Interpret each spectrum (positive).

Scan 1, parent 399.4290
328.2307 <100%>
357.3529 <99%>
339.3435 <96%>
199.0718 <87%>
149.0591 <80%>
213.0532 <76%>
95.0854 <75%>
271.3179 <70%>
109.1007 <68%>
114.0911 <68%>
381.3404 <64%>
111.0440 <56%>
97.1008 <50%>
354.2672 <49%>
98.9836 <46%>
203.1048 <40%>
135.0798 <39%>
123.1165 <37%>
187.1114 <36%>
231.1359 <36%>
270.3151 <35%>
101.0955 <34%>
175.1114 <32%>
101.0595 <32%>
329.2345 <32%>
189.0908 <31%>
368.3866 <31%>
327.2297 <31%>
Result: Losses from the precursor: CH5N to 368.3866. Small ions: 123.1165 C9H15+, 109.1007 C8H13+, 97.1008 C7H13+, 95.0854 C7H11+. tR 2236 s.

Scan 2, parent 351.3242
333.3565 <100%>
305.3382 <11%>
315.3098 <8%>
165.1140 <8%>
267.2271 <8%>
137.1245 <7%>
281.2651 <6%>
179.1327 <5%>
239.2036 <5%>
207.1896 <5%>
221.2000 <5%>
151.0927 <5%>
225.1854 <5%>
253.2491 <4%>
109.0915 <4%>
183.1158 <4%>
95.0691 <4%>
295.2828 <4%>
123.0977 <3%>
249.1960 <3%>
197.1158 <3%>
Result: Tentative composition C23H43O2+. A better scan would help confirm this. Much of the strong signal is not assigned to this ion. tR 2238 s.

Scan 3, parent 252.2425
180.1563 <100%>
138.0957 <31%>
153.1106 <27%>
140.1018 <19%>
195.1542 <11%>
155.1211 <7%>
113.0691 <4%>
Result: Ion formula C15H30N3+; adduct and structure open. A better scan would help confirm this. Much of the strong signal is not assigned to this ion. tR 2241 s.

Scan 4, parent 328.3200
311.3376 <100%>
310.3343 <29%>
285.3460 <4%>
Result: Ion formula C20H42NO2+; adduct and structure open. Much of the strong signal is not assigned to this ion. tR 2246 s.

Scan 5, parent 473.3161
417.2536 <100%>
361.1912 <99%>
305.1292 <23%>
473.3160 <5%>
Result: C29H46O3P+; most likely C29H45O3P as [M+H]+. No structure assigned. Class: Benzene and substituted derivatives. tR 2246 s.
Candidates for C29H45O3P [M+H]+, with the chance of each: CC(C)(C)c1ccc(OP(C)(=O)Oc2ccc(C(C)(C)C)cc2C(C)(C)C)c(C(C)(C)C)c1, p=0.30 | bis(2,4-ditert-butylphenyl) methyl phosphite, COP(Oc1ccc(C(C)(C)C)cc1C(C)(C)C)Oc1ccc(C(C)(C)C)cc1C(C)(C)C, p=0.11 | Cc1cc(C(C)(C)C)c(OP(O)Oc2ccc(C(C)(C)C)cc2C(C)(C)C)c(C(C)(C)C)c1, p=0.04 | Cc1cc(C(C)(C)C)cc(C(C)(C)C)c1OP(O)Oc1ccc(C(C)(C)C)cc1C(C)(C)C, p=0.03 | not listed, p=0.52
Peak assignments: 473.3160 = C29H46O3P+ precursor | 417.2536 = C25H38O3P+ (C4H8 lost) | 361.1912 = C21H30O3P+ | 305.1292 = C17H22O3P+

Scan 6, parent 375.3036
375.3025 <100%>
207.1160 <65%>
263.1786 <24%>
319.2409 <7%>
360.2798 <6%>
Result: Tentative composition C28H39+. tR 2251 s.
Peak assignments: 375.3025 = C28H39+ precursor | 319.2409 = C24H31+ (C4H8 lost) | 263.1786 = C20H23+ | 207.1160 = C16H15+

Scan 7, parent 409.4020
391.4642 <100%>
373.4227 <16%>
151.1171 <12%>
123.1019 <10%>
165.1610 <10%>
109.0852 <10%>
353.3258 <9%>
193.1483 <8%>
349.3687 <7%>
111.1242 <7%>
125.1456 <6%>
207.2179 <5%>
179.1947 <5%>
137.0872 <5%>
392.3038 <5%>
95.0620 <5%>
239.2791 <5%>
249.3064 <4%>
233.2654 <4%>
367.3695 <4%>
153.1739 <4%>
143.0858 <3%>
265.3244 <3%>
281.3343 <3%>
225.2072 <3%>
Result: Ion formula C27H53O2+; adduct and structure open. A better scan would help confirm this. Much of the strong signal is not assigned to this ion. tR 2254 s.

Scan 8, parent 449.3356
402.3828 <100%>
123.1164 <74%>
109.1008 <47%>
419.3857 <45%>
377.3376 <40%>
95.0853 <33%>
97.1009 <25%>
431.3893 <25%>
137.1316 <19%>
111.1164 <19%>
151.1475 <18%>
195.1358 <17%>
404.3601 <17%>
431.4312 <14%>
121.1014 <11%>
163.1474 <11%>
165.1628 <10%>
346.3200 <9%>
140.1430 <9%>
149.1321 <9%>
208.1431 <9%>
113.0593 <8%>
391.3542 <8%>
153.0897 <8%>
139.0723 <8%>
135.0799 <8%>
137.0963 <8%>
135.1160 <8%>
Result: Small ions: 165.1628 C12H21+, 163.1474 C12H19+, 151.1475 C11H19+, 149.1321 C11H17+, 140.1430 C9H18N+, 137.1316 C10H17+, 137.0963 C9H13O+, 135.1160 C10H15+, 123.1164 C9H15+, 121.1014 C9H13+, 111.1164 C8H15+, 109.1008 C8H13+, 97.1009 C7H13+, 95.0853 C7H11+. tR 2254 s.

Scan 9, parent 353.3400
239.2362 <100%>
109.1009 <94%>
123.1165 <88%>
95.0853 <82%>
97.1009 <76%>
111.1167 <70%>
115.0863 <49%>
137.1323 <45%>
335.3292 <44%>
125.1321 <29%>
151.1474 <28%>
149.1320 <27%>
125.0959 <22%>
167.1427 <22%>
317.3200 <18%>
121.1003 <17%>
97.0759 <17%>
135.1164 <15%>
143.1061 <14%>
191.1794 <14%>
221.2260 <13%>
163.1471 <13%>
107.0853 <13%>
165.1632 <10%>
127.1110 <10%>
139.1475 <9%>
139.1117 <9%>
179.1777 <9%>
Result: Tentatively the lipid FA 23:1 (C23H44O2, [M+H]+). tR 2259 s.
Peak assignments: 335.3292 = C23H43O+ (H2O lost) | 317.3200 = C23H41+ (2 H2O lost) | 239.2362 = C16H31O+ | 221.2260 = C16H29+ | 191.1794 = C14H23+ | 179.1777 = C13H23+ | 167.1427 = C11H19O+ | 165.1632 = C12H21+ | 163.1471 = C12H19+ | 151.1474 = C11H19+ | 149.1320 = C11H17+ | 143.1061 = C8H15O2+ | 139.1475 = C10H19+ | 139.1117 = C9H15O+ | 137.1323 = C10H17+ | 135.1164 = C10H15+ | 127.1110 = C8H15O+ | 125.1321 = C9H17+ | 125.0959 = C8H13O+ | 123.1165 = C9H15+ | 121.1003 = C9H13+ | 111.1167 = C8H15+ | 109.1009 = C8H13+ | 107.0853 = C8H11+ | 97.1009 = C7H13+ | 95.0853 = C7H11+

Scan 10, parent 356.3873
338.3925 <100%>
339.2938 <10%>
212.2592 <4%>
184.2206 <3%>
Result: Tentative composition C23H50NO+. A better scan would help confirm this. Much of the strong signal is not assigned to this ion. tR 2262 s.

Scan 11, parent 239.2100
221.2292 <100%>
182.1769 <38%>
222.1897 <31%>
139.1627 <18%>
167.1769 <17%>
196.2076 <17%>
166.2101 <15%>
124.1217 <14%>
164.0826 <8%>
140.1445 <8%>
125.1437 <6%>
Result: Ion formula C14H27N2O+; adduct and structure open. A better scan would help confirm this. Much of the strong signal is not assigned to this ion. tR 2268 s.

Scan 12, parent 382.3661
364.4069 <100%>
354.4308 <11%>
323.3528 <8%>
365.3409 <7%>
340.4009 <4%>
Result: Ion formula C24H48NO2+; adduct and structure open. A better scan would help confirm this. Much of the strong signal is not assigned to this ion. tR 2269 s.

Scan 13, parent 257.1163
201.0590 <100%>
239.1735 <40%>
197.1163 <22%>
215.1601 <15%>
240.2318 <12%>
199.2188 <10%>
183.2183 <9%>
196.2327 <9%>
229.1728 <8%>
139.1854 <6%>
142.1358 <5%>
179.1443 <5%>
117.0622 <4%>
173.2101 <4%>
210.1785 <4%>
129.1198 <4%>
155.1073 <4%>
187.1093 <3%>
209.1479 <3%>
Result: Tentative composition C16H17O3+. A better scan would help confirm this. Much of the strong signal is not assigned to this ion. tR 2271 s.

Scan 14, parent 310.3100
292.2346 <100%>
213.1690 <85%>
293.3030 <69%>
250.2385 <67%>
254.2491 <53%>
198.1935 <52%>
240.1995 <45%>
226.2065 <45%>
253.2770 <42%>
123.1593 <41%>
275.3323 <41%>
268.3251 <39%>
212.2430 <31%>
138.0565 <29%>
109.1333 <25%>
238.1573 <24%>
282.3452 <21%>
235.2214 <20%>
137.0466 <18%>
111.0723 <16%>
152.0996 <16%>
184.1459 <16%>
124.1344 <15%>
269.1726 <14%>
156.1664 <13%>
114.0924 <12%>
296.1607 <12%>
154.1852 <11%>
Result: Tentative composition C20H40NO+. A better scan would help confirm this. Much of the strong signal is not assigned to this ion. tR 2271 s.

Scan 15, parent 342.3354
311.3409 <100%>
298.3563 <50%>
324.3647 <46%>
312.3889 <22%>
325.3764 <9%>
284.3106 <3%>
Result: Ion formula C21H44NO2+; adduct and structure open. A better scan would help confirm this. Much of the strong signal is not assigned to this ion. tR 2277 s.

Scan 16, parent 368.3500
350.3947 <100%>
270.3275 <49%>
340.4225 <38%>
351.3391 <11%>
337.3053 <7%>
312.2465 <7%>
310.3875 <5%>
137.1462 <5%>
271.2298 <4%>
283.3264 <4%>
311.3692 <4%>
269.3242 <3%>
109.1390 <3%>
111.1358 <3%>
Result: Tentative composition C23H46NO2+. A better scan would help confirm this. tR 2278 s.

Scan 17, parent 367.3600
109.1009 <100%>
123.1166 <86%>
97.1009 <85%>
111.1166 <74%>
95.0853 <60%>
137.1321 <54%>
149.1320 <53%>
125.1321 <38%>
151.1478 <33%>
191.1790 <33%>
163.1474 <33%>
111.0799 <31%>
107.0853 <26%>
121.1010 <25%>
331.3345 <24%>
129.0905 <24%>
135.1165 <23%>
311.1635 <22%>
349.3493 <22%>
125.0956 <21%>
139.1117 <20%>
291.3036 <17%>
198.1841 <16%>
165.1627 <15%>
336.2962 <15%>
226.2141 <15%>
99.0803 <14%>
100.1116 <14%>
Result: Losses from the precursor: H2O to 349.3493. Small ions: 163.1474 C12H19+, 151.1478 C11H19+, 149.1320 C11H17+, 137.1321 C10H17+, 135.1165 C10H15+, 125.1321 C9H17+, 123.1166 C9H15+, 121.1010 C9H13+, 111.1166 C8H15+, 109.1009 C8H13+, 107.0853 C8H11+, 100.1116 C6H14N+, 97.1009 C7H13+, 95.0853 C7H11+. tR 2278 s.

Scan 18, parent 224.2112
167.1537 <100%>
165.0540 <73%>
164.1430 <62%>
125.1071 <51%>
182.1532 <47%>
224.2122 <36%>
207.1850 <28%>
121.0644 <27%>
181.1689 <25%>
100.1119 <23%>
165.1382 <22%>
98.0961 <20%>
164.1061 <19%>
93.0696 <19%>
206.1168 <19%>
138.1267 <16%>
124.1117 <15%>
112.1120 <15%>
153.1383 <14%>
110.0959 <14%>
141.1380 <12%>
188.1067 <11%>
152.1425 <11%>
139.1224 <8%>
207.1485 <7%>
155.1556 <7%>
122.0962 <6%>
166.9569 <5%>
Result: Tentative composition C13H26N3+. This spectrum alone may not be enough to confirm it. tR 2279 s.
Peak assignments: 224.2122 = C13H26N3+ precursor | 207.1850 = C13H23N2+ (NH3 lost) | 181.1689 = C11H21N2+ (C2H5N lost) | 167.1537 = C10H19N2+ (C3H7N lost) | 165.1382 = C10H17N2+ (C3H9N lost) | 164.1430 = C11H18N+ (C2H8N2 lost) | 153.1383 = C9H17N2+ (C4H9N lost) | 152.1425 = C10H18N+ (C3H8N2 lost) | 141.1380 = C8H17N2+ (C5H9N lost) | 139.1224 = C8H15N2+ (C5H11N lost) | 138.1267 = C9H16N+ (C4H10N2 lost) | 125.1071 = C7H13N2+ (C6H13N lost) | 124.1117 = C8H14N+ | 122.0962 = C8H12N+ | 112.1120 = C7H14N+ | 110.0959 = C7H12N+ | 100.1119 = C6H14N+ | 98.0961 = C6H12N+ | 93.0696 = C7H9+

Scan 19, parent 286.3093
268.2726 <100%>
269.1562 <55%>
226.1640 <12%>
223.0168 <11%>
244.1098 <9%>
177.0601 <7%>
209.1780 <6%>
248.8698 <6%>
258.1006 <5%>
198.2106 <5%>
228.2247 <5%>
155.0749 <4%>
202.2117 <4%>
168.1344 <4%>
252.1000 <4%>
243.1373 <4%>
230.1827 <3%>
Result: Tentative composition C18H40NO+. tR 2281 s.

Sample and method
Species: Homo sapiens
Mass spectrometer: LTQ Orbitrap Velos
Preparation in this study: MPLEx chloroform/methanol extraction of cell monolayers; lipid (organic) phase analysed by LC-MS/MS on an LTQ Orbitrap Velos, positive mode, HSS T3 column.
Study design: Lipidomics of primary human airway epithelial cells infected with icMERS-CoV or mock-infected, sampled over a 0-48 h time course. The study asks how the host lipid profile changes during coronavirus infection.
Material: primary human airway epithelial cells
Treatment: mock infection
Time: 36 h
Method: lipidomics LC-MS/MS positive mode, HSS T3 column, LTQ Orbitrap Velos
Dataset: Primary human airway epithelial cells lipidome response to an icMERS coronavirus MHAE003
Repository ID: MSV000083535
